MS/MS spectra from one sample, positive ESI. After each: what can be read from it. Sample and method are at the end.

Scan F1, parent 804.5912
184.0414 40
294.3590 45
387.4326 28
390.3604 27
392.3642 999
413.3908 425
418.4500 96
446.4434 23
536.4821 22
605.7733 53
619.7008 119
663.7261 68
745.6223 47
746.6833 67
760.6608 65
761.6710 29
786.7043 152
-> Composition C47H83NO7P+; not identified further. This scan alone may not settle the call. (p = 0.96). Retention time: 60.2 min.

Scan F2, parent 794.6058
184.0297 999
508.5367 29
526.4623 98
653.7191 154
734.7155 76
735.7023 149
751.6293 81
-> Ion formula probably C46H85NO7P+. This scan alone may not settle the call. Retention time: 60.2 min.

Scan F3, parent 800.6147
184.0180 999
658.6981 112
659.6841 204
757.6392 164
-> Ion formula probably C45H87NO8P+. This scan alone may not settle the call. Some main peaks are unassigned, so the spectrum may be mixed. Retention time: 60.3 min.

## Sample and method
Species: Homo sapiens
MS platform: LTQ Orbitrap Velos
Method: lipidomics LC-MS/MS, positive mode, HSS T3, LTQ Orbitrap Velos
Treatment: mock infection (no virus)
Material: primary lung fibroblasts
Time: 48 h
Project: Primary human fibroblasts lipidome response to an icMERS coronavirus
